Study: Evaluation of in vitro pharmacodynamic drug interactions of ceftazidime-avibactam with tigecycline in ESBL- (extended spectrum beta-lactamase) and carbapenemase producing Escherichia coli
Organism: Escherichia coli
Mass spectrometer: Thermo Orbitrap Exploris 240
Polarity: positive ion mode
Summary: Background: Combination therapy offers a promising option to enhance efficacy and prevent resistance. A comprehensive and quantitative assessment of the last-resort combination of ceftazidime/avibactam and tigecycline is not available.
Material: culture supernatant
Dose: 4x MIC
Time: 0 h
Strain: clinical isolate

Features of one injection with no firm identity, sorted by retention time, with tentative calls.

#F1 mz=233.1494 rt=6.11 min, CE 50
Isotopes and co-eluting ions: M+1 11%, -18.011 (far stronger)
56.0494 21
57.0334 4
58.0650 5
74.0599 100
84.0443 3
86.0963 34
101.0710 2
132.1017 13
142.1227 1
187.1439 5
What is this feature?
Likely formula C10H20N2O4 ([M+H]+, ion C10H21N2O4+).
Peak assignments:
- 56.0494 C3H6N+
- 57.0334 C3H5O+
- 58.0650 C3H8N+
- 74.0599 C3H8NO+
- 86.0963 C5H12N+
- 132.1017 C6H14NO2+
- 187.1439 C9H19N2O2+ loss of CH2O2
Ranked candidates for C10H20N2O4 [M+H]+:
- Threonylleucine, CC(C)CC(NC(=O)C(N)C(C)O)C(=O)O 30%
- Thr-Ile, CCC(C)C(NC(=O)C(N)C(C)O)C(=O)O 10%
- something else 60%

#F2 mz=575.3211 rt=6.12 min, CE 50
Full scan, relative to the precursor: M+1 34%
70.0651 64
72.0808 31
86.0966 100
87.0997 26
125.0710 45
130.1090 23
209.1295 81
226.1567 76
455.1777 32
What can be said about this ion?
Small ions: 125.0710 C6H9N2O+, 86.0966 C5H12N+, 72.0808 C4H10N+, 70.0651 C4H8N+. Formula: undetermined. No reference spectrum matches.

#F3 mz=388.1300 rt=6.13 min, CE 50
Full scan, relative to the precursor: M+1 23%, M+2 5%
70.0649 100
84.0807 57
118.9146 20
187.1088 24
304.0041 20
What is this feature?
[M+K]+ of C14H27N3O5S; a weak lead is Thr-Val-Met, CSCCC(NC(=O)C(NC(=O)C(N)C(C)O)C(C)C)C(=O)O or something close to it. This ion alone may not settle the call.
Peak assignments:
- 70.0649 C4H8N+
- 84.0807 C5H10N+
